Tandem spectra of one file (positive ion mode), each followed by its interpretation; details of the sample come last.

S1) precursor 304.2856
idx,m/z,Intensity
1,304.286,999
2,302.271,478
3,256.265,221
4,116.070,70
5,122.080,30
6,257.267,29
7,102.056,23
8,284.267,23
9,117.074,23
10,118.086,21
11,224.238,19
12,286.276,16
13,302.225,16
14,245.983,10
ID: Ion C17H38NO3+, likely [M+H]+ of C17H37NO3; structure open. Retention time: 3.2 min.

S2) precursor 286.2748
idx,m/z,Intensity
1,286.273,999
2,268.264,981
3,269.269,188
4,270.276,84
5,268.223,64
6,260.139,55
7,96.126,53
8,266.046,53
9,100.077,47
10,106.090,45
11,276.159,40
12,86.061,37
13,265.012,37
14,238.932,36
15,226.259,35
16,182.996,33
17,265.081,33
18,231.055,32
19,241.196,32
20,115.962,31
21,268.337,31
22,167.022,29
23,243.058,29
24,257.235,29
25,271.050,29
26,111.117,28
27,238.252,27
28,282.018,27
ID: Ion C17H36NO2+, likely [M+H]+ of C17H35NO2; structure open. This scan alone may not settle the call. Confidence 0.76. Retention time: 3.2 min.
Fragment ions: 100.077 C5H10NO+ | 268.264 C17H34NO+ (loss of H2O) | 286.273 C17H36NO2+ precursor

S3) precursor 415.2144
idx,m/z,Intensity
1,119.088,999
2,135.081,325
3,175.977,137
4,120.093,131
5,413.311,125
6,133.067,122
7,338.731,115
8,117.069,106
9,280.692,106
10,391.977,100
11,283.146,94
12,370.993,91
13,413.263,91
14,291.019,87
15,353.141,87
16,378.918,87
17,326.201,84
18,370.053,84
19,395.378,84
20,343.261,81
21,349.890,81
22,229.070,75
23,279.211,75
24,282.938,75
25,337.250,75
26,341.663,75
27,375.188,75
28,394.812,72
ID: Best ion formula, uncertain: C24H31O6+. This scan alone may not settle the call. Much of the strong signal is not assigned to this ion. Retention time: 3.2 min.

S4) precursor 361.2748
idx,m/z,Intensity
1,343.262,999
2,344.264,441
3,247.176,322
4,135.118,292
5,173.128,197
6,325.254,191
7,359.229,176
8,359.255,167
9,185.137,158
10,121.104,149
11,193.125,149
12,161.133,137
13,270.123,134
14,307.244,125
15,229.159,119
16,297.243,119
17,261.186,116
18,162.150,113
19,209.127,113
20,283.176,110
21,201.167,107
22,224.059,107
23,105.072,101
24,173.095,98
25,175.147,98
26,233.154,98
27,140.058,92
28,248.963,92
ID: Ion formula C23H37O3+; adduct and structure open. Much of the strong signal is not assigned to this ion. Retention time: 3.2 min.

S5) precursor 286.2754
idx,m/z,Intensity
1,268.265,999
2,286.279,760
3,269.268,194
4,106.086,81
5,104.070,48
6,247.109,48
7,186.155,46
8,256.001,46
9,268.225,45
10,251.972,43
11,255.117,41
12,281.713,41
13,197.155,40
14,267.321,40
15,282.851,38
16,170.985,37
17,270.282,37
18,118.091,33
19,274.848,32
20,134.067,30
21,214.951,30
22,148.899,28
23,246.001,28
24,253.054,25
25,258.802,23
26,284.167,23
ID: Precursor loses H2O to 268.265. Tentative formulas, best first: C17H36NO2+, score 0.88. The first would be C17H35NO2 as [M+H]+. Under C17H36NO2+: fragments: 268.265 C17H34NO+, 106.086 C4H12NO2+, 104.070 C4H10NO2+. Retention time: 3.2 min.

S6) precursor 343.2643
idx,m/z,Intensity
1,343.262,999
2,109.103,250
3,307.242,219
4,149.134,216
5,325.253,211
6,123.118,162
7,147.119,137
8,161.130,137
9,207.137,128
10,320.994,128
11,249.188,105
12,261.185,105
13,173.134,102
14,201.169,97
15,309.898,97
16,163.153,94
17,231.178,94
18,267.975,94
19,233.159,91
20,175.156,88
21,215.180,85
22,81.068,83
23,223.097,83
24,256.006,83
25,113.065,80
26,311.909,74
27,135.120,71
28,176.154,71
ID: Best ion formula, uncertain: C23H35O2+. Retention time: 3.2 min.

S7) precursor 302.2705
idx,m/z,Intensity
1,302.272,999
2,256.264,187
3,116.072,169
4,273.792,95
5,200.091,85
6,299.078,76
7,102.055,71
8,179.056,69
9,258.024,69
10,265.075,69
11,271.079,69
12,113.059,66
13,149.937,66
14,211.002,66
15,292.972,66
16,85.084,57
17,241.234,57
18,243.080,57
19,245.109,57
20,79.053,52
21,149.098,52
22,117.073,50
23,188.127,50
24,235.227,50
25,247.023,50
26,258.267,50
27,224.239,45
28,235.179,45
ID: Best ion formula, uncertain: C17H36NO3+. Retention time: 3.2 min.

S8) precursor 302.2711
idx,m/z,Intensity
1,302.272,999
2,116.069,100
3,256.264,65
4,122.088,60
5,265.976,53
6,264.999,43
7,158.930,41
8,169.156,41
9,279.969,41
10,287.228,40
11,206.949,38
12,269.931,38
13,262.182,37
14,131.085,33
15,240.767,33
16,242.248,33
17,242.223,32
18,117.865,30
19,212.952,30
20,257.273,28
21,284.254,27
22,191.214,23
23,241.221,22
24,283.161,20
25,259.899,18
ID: Ion formula C17H36NO3+; adduct and structure open. This scan alone may not settle the call. Retention time: 3.3 min.

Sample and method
Organism or sample type: Mus musculus
MS platform: Bruker impact HD (Q-TOF)
Time: embryonic day 17.5
Material: serum
Data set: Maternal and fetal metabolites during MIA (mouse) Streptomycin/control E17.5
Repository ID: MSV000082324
